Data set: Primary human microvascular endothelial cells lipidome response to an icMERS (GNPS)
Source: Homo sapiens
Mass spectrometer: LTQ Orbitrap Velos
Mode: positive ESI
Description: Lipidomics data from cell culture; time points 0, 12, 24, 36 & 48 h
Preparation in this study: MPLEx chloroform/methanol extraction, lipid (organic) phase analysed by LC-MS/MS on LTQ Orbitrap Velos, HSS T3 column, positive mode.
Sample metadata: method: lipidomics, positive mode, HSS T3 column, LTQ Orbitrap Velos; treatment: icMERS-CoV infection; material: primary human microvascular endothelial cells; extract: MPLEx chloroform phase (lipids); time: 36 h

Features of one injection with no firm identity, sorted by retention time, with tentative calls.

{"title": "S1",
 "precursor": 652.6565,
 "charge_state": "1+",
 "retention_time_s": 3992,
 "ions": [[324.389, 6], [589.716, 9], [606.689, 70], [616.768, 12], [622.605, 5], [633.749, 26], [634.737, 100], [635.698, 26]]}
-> Reads as inorganic or metal-containing ion. This scan alone may not settle the call.

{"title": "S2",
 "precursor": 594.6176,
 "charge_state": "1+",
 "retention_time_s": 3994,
 "ions": [[95.085, 3], [109.101, 4], [123.117, 3], [155.118, 5], [239.237, 65, "C16H31O+"], [267.268, 100, "C18H35O+"], [295.300, 87, "C20H39O+"], [300.326, 5, "C19H42NO+"], [323.331, 45, "C22H43O+"], [328.358, 4], [356.389, 3], [394.441, 4, "C27H56N+"], [422.472, 9, "C29H60N+"], [576.601, 6]]}
-> Ion formula probably C39H80NO2+. Another ion of the same compound would help confirm this.

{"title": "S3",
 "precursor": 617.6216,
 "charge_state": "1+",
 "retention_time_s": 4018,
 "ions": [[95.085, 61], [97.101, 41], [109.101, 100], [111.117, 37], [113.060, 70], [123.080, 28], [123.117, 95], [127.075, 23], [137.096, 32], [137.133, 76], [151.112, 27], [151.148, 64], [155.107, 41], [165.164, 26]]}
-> Candidate ion formulas, none certain: C42H81O2+ (score 0.83, explains 96%). Assuming C42H81O2+: fragment formulas: 165.164 C12H21+, 155.107 C9H15O2+, 151.148 C11H19+, 151.112 C10H15O+, 137.133 C10H17+, 137.096 C9H13O+, 127.075 C7H11O2+, 123.117 C9H15+, 123.080 C8H11O+, 113.060 C6H9O2+, 111.117 C8H15+, 109.101 C8H13+, 97.101 C7H13+, 95.085 C7H11+. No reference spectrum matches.

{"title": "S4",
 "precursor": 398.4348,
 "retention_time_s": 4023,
 "ions": [[296.331, 1], [310.347, 36, "C21H44N+"], [311.355, 7], [312.363, 3, "C21H46N+"], [328.357, 26, "C21H46NO+"], [338.378, 6, "C23H48N+"], [354.410, 1], [356.388, 1, "C23H50NO+"], [398.436, 100, "precursor"]]}
-> Composition C26H56NO+; not identified further. This scan alone may not settle the call.

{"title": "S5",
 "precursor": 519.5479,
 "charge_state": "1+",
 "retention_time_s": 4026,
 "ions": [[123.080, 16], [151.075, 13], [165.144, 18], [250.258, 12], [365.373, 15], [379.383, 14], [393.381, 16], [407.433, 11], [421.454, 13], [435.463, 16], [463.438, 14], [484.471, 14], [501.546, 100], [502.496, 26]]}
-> Ion formula probably C36H71O+. This scan alone may not settle the call. Some main peaks are unassigned, so the spectrum may be mixed.

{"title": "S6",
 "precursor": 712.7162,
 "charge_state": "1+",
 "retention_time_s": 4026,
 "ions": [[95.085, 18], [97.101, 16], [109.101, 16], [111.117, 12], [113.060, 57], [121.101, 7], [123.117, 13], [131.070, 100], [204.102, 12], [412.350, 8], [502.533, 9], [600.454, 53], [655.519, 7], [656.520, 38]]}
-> Fragments with one fitting formula: 131.070 C6H11O3+, 123.117 C9H15+, 121.101 C9H13+, 113.060 C6H9O2+, 111.117 C8H15+, 109.101 C8H13+, 97.101 C7H13+, 95.085 C7H11+. Formula: undetermined. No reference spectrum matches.

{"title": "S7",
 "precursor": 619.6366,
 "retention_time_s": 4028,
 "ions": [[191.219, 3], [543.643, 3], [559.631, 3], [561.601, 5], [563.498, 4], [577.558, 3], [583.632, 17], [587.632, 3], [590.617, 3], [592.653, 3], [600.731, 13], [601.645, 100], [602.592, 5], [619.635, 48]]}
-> Composition C42H83O2+; not identified further. This scan alone may not settle the call. Some main peaks are unassigned, so the spectrum may be mixed.

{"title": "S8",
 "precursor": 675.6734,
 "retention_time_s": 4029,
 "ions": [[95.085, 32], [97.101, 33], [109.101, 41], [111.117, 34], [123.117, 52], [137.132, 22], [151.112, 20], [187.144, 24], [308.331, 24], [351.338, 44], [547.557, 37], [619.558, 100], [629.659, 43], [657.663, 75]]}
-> Mass differences fit H2O to 657.663. Fragments with one fitting formula: 151.112 C10H15O+, 137.132 C10H17+, 123.117 C9H15+, 111.117 C8H15+, 109.101 C8H13+, 97.101 C7H13+, 95.085 C7H11+. Formula: undetermined. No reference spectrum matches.
